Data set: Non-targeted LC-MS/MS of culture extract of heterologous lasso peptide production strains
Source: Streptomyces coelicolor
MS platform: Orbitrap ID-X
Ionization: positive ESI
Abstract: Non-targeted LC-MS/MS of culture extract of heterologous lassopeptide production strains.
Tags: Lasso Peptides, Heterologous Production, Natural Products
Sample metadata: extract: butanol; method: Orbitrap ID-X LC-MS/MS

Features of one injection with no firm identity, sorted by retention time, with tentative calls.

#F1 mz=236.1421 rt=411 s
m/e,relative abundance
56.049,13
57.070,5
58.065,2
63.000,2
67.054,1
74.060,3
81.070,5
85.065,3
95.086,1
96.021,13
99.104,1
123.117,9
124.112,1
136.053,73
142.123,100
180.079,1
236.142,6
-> Small ions: 142.123 C8H16NO+, 81.070 C6H9+, 57.070 C4H9+, 56.049 C3H6N+. No confident formula. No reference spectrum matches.

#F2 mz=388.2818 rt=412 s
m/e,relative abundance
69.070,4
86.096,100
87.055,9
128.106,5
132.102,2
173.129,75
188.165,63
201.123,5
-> Ranked ion formulas (unconfirmed): C19H38N3O5+ 0.71. Top candidate: [M+H]+ of C19H37N3O5. Under C19H38N3O5+: fragments: 201.123 C9H17N2O3+, 188.165 C10H22NO2+, 173.129 C8H17N2O2+, 128.106 C7H14NO+, 87.055 C3H7N2O+, 86.096 C5H12N+. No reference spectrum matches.

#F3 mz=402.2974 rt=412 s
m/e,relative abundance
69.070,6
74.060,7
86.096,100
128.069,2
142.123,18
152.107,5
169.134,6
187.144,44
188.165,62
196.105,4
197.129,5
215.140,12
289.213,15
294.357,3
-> Small ions: 169.134 C9H17N2O+, 142.123 C8H16NO+, 86.096 C5H12N+, 74.060 C3H8NO+, 69.070 C5H9+. Ranked ion formulas (unconfirmed): C20H40N3O5+ 0.23. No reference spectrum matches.

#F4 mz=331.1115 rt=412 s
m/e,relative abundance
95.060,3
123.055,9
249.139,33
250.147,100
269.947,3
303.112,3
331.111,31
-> Ranked ion formulas (unconfirmed): C17H19N2O3S+ 0.83. Top candidate: [M+H]+ of C17H18N2O3S. Under C17H19N2O3S+: fragment formulas: 249.139 C17H17N2+, 123.055 C6H7N2O+. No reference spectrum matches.

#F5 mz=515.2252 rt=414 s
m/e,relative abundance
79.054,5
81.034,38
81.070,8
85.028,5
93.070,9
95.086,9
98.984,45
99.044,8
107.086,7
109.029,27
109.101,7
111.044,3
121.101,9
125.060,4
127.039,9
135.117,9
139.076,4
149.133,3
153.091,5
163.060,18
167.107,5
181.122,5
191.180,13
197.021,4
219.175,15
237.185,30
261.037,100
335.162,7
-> Ranked ion formulas (unconfirmed): C21H40O12P+ 0.68; C26H36NaO9+ 0.28. Top candidate: [M+H]+ of C21H39O12P. Under C21H40O12P+: assigned ions: 335.162 C15H28O6P+, 261.037 C6H14O9P+, 237.185 C15H25O2+, 219.175 C15H23O+, 197.021 C5H10O6P+, 191.180 C14H23+, 181.122 C11H17O2+, 167.107 C10H15O2+, 163.060 C6H11O5+, 153.091 C9H13O2+, 139.076 C8H11O2+, 135.117 C10H15+, 127.039 C6H7O3+, 121.101 C9H13+, 109.101 C8H13+, 109.029 C6H5O2+, 107.086 C8H11+, 99.044 C5H7O2+, 98.984 H4O4P+, 95.086 C7H11+, 93.070 C7H9+, 85.028 C4H5O2+, 81.070 C6H9+, 81.034 C5H5O+, 79.054 C6H7+. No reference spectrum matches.

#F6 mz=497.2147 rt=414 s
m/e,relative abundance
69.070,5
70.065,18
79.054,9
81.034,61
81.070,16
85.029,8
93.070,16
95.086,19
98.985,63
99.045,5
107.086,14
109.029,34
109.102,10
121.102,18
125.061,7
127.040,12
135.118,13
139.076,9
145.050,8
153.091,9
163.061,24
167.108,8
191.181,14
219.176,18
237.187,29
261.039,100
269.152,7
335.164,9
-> Small ions: 153.091 C9H13O2+, 109.029 C6H5O2+, 107.086 C8H11+, 99.045 C5H7O2+, 95.086 C7H11+, 93.070 C7H9+, 85.029 C4H5O2+, 81.070 C6H9+, 81.034 C5H5O+, 79.054 C6H7+, 70.065 C4H8N+, 69.070 C5H9+. No confident formula. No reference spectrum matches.

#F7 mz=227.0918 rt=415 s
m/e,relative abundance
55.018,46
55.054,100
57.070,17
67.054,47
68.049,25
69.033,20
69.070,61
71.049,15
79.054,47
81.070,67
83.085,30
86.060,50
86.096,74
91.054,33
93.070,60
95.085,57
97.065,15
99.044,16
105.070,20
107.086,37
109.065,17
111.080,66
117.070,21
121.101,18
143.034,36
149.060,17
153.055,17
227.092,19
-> Small ions: 153.055 C8H9O3+, 121.101 C9H13+, 117.070 C9H9+, 111.080 C7H11O+, 109.065 C7H9O+, 107.086 C8H11+, 105.070 C8H9+, 99.044 C5H7O2+, 97.065 C6H9O+, 95.085 C7H11+, 93.070 C7H9+, 91.054 C7H7+, 86.060 C4H8NO+, 83.085 C6H11+, 81.070 C6H9+, 79.054 C6H7+, 71.049 C4H7O+, 69.070 C5H9+, 69.033 C4H5O+, 68.049 C4H6N+, 67.054 C5H7+, 57.070 C4H9+, 55.054 C4H7+, 55.018 C3H3O+. No confident formula. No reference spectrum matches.

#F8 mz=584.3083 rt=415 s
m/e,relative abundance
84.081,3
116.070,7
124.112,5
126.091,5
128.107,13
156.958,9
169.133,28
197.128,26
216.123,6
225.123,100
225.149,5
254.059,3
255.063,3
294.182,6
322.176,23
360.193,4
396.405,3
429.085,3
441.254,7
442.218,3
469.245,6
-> Ion formula probably C29H46NO11+. This scan alone may not settle the call. Much of the strong signal is not assigned to this ion.

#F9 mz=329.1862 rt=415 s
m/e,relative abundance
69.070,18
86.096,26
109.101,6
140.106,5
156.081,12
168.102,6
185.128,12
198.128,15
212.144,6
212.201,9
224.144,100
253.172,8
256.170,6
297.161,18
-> Ranked ion formulas (unconfirmed): C19H25N2O3+ 0.72. Top candidate: [M+H]+ of C19H24N2O3. Under C19H25N2O3+: fragments: 256.170 C17H22NO+, 224.144 C16H18N+, 212.144 C15H18N+, 198.128 C14H16N+, 185.128 C9H17N2O2+, 168.102 C9H14NO2+, 156.081 C11H10N+, 140.106 C8H14NO+, 109.101 C8H13+, 86.096 C5H12N+, 69.070 C5H9+. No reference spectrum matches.

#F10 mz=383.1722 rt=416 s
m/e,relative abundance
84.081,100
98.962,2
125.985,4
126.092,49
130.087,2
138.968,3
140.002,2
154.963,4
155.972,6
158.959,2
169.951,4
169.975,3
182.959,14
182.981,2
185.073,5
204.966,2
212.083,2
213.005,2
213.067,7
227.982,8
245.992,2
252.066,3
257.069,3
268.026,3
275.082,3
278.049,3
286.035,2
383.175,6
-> Small ions: 126.092 C7H12NO+, 84.081 C5H10N+. No confident formula. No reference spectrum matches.

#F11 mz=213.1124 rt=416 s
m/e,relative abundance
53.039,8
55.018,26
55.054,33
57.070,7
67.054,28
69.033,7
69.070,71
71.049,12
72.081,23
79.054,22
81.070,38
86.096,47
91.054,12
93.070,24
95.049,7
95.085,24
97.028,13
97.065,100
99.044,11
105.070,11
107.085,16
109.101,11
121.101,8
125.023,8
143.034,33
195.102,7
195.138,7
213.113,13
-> Precursor loses C5H8O4 to 81.070, C6H10O4 to 67.054. Small ions: 143.034 C6H7O4+, 125.023 C6H5O3+, 121.101 C9H13+, 109.101 C8H13+, 107.085 C8H11+, 105.070 C8H9+, 99.044 C5H7O2+, 97.065 C6H9O+, 97.028 C5H5O2+, 95.085 C7H11+, 95.049 C6H7O+, 93.070 C7H9+, 91.054 C7H7+, 81.070 C6H9+, 79.054 C6H7+, 72.081 C4H10N+, 71.049 C4H7O+, 69.070 C5H9+, 69.033 C4H5O+, 67.054 C5H7+, 57.070 C4H9+, 55.054 C4H7+, 55.018 C3H3O+, 53.039 C4H5+. No confident formula. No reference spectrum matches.

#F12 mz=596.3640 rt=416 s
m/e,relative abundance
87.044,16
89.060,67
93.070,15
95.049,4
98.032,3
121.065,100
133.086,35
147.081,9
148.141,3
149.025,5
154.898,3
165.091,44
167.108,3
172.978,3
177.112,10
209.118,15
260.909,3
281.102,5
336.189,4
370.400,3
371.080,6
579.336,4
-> [M+NH4]+ of C28H50O12, probably OCCOCCOCCOCCOCCOCCOCCOCCOCCOCCOCCOc1ccccc1. Likely class: Phenol ethers. (p = 0.76).
Peaks: 281.102 C14H17O6+; 209.118 C12H17O3+ (piece *CCOCCOCCOc1ccccc1); 177.112 C8H17O4+ (piece *CCOCCOCCOCCO); 165.091 C10H13O2+ (piece *CCOCCOc1ccccc1); 147.081 C10H11O+; 133.086 C6H13O3+ (piece *CCOCCOCCO); 121.065 C8H9O+ (piece *CCOc1ccccc1); 93.070 C7H9+; 89.060 C4H9O2+ (piece *CCOCCO); 87.044 C4H7O2+
Candidates for C28H50O12 [M+NH4]+, with the chance of each: OCCOCCOCCOCCOCCOCCOCCOCCOCCOCCOCCOc1ccccc1: 0.76; not listed: 0.24

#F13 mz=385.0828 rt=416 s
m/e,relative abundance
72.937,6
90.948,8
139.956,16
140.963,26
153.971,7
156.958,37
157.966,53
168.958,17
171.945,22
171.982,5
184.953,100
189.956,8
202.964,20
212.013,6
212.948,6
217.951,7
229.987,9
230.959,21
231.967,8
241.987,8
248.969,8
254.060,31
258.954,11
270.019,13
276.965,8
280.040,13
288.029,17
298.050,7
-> Reads as inorganic or metal-containing ion. (p = 0.80)

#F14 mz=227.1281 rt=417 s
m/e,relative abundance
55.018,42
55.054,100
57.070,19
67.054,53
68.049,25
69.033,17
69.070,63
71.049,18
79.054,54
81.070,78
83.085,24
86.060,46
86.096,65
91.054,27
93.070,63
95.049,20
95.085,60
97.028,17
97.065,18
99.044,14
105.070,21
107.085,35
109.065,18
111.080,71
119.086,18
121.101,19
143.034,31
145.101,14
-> Precursor loses C5H8O4 to 95.085, C6H10O4 to 81.070. Small ions: 143.034 C6H7O4+, 121.101 C9H13+, 119.086 C9H11+, 111.080 C7H11O+, 109.065 C7H9O+, 107.085 C8H11+, 105.070 C8H9+, 99.044 C5H7O2+, 97.065 C6H9O+, 97.028 C5H5O2+, 95.085 C7H11+, 95.049 C6H7O+, 93.070 C7H9+, 91.054 C7H7+, 86.096 C5H12N+, 83.085 C6H11+, 81.070 C6H9+, 79.054 C6H7+, 71.049 C4H7O+, 69.070 C5H9+, 69.033 C4H5O+, 68.049 C4H6N+, 67.054 C5H7+, 57.070 C4H9+, 55.054 C4H7+, 55.018 C3H3O+. No confident formula. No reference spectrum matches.

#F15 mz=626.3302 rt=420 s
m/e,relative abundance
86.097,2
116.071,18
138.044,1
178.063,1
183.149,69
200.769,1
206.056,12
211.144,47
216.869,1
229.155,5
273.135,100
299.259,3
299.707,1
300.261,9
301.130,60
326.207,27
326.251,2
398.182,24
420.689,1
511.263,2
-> Ion C31H44N7O7+, likely [M+H]+ of C31H43N7O7; structure open. (p = 0.81).
Peaks: 398.182 C20H24N5O4+; 326.207 C16H28N3O4+; 301.130 C15H17N4O3+; 273.135 C14H17N4O2+; 229.155 C11H21N2O3+; 211.144 C11H19N2O2+; 206.056 C9H8N3O3+; 183.149 C10H19N2O+; 116.071 C5H10NO2+
